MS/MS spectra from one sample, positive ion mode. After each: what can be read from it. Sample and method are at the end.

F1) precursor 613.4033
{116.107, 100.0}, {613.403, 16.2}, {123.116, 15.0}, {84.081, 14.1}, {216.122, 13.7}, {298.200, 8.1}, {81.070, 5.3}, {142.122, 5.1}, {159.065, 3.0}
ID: Fragment formulas: 216.122 C10H18NO4+, 123.116 C9H15+, 116.107 C6H14NO+, 84.081 C5H10N+. Best ion formula, uncertain: C32H57N2O9+. Retention 3.2 min.

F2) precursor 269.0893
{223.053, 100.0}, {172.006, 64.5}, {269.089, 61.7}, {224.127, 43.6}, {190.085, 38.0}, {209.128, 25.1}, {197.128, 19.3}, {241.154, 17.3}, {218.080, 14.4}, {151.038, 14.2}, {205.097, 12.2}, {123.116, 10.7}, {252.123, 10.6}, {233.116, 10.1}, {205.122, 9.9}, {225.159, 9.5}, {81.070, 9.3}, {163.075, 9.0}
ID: Small ions: 81.070 C6H9+. No formula scored well. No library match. Retention 3.2 min.

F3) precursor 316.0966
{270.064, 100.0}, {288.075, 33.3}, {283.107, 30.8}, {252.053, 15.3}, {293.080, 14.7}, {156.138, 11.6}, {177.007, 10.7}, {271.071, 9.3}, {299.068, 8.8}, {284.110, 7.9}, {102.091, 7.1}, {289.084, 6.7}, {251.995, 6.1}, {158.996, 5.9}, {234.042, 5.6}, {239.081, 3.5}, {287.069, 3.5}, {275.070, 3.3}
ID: Small ions: 102.091 C5H12NO+. No formula scored well. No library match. Retention 3.2 min.

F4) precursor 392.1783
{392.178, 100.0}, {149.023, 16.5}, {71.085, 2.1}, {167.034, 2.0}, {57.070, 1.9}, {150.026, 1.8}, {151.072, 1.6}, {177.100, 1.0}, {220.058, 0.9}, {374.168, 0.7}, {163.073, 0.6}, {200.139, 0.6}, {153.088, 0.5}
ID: C17H27N3NaO6+; most likely C17H27N3O6 as [M+Na]+. No structure assigned. Another ion of the same compound would help confirm this. Retention 3.2 min.

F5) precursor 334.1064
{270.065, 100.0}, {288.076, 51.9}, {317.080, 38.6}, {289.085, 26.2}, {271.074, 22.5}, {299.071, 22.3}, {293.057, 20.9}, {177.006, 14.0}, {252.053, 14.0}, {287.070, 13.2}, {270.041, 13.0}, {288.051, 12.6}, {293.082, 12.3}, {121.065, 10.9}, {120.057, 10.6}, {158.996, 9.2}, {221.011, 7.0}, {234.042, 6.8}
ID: Mass differences fit NH3 to 317.080, CH3NO to 289.085. Small ions: 121.065 C8H9O+. No formula scored well. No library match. Retention 3.2 min.

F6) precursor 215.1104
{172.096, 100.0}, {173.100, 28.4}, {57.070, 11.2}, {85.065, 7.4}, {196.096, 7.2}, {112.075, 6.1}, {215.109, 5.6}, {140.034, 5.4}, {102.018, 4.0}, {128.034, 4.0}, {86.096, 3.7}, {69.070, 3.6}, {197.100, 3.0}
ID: Ion formula C10H16NO4+; adduct and structure open. The selected precursor is its M+1 isotope peak. Retention 3.2 min.

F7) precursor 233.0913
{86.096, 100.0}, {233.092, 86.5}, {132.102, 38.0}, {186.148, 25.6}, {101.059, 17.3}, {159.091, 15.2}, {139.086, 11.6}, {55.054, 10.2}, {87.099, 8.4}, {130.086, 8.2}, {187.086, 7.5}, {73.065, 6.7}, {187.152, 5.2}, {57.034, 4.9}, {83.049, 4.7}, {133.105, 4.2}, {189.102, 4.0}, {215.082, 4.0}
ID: Mass differences fit C2H2O3 to 159.091. Fragment formulas: 159.091 C10H11N2+, 101.059 C5H9O2+. C12H13N2O3+; most likely C12H12N2O3 as [M+H]+. No structure assigned. Retention 3.2 min.

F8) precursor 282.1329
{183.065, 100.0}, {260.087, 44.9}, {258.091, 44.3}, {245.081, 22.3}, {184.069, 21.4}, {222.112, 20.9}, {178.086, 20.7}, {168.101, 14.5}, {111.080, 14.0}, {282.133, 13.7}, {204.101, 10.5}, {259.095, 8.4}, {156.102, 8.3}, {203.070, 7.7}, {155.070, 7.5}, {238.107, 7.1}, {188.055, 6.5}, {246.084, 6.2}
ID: Mass differences fit C2H4O2 to 222.112. C14H20NO5+; most likely C14H19NO5 as [M+H]+. No structure assigned. Retention 3.2 min.

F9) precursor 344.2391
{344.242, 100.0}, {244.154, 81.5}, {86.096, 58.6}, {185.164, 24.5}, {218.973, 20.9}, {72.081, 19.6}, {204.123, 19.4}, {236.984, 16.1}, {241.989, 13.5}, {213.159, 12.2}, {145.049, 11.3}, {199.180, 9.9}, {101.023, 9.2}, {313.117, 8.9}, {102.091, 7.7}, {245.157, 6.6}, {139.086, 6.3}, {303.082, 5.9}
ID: Small ions: 101.023 C4H5O3+, 86.096 C5H12N+, 72.081 C4H10N+. No formula scored well. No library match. Retention 3.2 min.

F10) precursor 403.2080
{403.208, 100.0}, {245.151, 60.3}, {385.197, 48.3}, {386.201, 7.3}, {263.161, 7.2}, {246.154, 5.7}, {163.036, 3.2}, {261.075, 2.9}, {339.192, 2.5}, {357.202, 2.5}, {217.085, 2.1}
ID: Mass differences fit H2O to 385.197. Fragment formulas: 385.197 C21H30NaO5+, 245.151 C14H22NaO2+. C21H32NaO6+; most likely C21H32O6 as [M+Na]+. No structure assigned. Retention 3.2 min.

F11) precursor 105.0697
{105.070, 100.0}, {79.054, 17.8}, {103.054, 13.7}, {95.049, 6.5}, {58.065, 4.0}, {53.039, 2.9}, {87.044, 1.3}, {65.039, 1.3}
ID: Assigned ions: 79.054 C6H7+, 65.039 C5H5+, 53.039 C4H5+. Ion formula C8H9+; adduct and structure open. Retention 3.2 min.

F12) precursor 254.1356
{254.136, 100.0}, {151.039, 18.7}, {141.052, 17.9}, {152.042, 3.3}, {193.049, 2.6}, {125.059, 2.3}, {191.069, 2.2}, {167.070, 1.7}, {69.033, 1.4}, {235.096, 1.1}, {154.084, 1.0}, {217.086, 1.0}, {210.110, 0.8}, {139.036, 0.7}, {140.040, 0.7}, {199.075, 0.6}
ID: Peaks explained: 141.052 C5H10NaO3+, 125.059 C7H9O2+. C11H21NNaO4+; most likely C11H21NO4 as [M+Na]+. No structure assigned. Retention 3.2 min.

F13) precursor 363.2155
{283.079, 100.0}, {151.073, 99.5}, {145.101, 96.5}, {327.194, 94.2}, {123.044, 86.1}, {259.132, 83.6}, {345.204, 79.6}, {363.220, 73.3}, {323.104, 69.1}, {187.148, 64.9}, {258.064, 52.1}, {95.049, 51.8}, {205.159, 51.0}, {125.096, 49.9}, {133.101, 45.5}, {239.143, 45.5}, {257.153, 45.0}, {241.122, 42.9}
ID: Mass differences fit H2O to 345.204, 2 H2O to 327.194. Small ions: 145.101 C11H13+, 123.044 C7H7O2+, 95.049 C6H7O+. No formula scored well. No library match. Retention 3.2 min.

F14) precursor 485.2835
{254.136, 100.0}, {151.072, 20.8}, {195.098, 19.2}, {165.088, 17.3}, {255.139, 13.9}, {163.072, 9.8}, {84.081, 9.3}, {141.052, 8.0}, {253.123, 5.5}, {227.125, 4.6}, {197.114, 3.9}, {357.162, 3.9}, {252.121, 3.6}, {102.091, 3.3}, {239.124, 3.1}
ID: C22H42N2NaO8+; most likely C11H21NO4 as [2M+Na]+. No structure assigned. Another ion of the same compound would help confirm this. Retention 3.2 min.

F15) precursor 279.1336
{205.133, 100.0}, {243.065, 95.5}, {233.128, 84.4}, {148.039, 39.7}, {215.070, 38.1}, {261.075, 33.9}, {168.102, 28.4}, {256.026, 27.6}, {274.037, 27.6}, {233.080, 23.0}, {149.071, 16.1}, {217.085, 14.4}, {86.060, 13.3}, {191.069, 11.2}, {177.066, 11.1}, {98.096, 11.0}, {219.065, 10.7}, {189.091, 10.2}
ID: Mass differences fit CH2O2 to 233.128, C2H2O3 to 205.133. Best ion formula, uncertain: C14H19N2O4+. Retention 3.3 min.

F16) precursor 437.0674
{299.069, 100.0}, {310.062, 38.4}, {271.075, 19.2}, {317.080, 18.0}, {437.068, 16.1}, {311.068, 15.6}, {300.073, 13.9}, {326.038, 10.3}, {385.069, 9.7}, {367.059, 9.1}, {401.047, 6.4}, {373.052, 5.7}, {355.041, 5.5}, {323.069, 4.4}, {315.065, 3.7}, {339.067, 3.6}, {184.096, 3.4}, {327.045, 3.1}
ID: Formula candidates: C15H21N2O9S2+ (100% of fragment height). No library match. Retention 3.3 min.

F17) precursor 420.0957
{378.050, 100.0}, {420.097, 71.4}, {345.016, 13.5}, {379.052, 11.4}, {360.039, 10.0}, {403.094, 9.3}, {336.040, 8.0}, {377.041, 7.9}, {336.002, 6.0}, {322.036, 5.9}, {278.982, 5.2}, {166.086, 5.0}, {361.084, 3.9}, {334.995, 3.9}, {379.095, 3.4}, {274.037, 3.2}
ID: Reads as iron adduct ion (FeC18H24N2O6+). Retention 3.3 min.

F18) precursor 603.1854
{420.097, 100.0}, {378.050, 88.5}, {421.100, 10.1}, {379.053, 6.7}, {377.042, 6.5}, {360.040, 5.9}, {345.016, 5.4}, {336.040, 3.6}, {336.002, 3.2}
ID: Formula candidates: C31H33ClN2NaO7+ (100% of fragment height). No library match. Retention 3.3 min.

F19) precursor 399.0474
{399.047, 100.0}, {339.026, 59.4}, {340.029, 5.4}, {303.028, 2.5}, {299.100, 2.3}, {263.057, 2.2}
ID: Mass differences fit C2H4O2 to 339.026. C15H18Cl2N2NaO5+; most likely C15H18Cl2N2O5 as [M+Na]+. No structure assigned. Another ion of the same compound would help confirm this. Retention 3.3 min.

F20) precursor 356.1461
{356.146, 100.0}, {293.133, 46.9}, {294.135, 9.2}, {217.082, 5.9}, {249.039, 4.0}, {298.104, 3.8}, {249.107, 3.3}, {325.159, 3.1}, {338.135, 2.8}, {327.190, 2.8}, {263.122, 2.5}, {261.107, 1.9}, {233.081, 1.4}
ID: Ion formula C18H23NNaO5+; adduct and structure open. Another ion of the same compound would help confirm this. Retention 3.3 min.

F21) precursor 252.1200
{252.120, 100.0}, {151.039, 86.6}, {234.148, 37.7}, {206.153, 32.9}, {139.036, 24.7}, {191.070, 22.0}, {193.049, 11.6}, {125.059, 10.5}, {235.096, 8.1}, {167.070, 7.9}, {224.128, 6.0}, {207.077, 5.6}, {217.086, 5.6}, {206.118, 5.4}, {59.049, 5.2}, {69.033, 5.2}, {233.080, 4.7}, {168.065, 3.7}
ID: Best ion formula, uncertain: C11H19NNaO4+. A better scan would help confirm this. Retention 3.3 min.

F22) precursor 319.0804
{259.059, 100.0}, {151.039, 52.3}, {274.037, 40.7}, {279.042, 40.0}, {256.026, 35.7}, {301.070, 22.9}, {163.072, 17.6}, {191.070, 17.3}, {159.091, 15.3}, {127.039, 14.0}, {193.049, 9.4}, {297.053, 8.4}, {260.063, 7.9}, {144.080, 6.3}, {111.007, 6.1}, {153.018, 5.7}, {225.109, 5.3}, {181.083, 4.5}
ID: Mass differences fit H2O to 301.070, C2H4O2 to 259.059. Likely SEK-4b, Cc1cc(O)cc2c1C(=O)CC(O)(Cc1cc(O)cc(=O)o1)O2 (C16H14O7, [M+H]+). Retention 3.3 min.
Ranked candidates for C16H14O7 [M+H]+: SEK-4b, Cc1cc(O)cc2c1C(=O)CC(O)(Cc1cc(O)cc(=O)o1)O2, p=0.84 | CC1(O)CC(=O)c2c(Cc3cc(O)cc(=O)o3)cc(O)cc2O1, p=0.03 | something else, p=0.13

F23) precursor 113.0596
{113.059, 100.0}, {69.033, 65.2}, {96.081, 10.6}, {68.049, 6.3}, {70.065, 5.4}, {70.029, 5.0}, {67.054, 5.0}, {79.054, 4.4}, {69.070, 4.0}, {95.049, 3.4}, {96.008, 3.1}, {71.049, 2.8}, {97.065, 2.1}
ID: Main product ions: 69.033 C4H5O+, 67.054 C5H7+. [M+H-H2O]+ of C6H10O3; best candidate, uncertain: (Hydroxyethyl)methacrylate, C=C(C)C(=O)OCCO. Retention 3.3 min.
Ranked candidates for C6H10O3 [M+H-H2O]+: (Hydroxyethyl)methacrylate, C=C(C)C(=O)OCCO, p=0.67 | something else, p=0.33

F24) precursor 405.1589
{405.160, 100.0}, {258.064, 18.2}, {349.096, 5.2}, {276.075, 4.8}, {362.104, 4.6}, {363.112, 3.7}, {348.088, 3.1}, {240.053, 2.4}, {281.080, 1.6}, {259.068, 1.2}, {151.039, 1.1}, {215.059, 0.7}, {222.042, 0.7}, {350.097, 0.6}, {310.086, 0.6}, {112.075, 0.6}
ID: Mass differences fit C3H6 to 363.112, C4H8 to 349.096. No formula scored well. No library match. Retention 3.3 min.

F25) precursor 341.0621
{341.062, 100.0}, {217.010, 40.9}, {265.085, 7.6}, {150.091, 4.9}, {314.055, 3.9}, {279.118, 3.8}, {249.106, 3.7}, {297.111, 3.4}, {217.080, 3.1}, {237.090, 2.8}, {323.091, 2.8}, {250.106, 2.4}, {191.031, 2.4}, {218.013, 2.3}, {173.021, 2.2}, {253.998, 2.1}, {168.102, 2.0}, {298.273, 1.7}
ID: Likely SEK-4b, Cc1cc(O)cc2c1C(=O)CC(O)(Cc1cc(O)cc(=O)o1)O2 (C16H14O7, [M+Na]+). Retention 3.3 min.
Ranked candidates for C16H14O7 [M+Na]+: SEK-4b, Cc1cc(O)cc2c1C(=O)CC(O)(Cc1cc(O)cc(=O)o1)O2, p=0.75 | something else, p=0.25

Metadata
Organism: Alternaria
Mass spectrometer: Q Exactive
Sample metadata: method: C18 reverse phase, positive ESI, Q Exactive; time: 3 weeks; material: fungal culture extract; extract: ethyl acetate
Study: Chemical and Genetic Fungal Diversity
Keywords: LCMS, ALTERNARIA
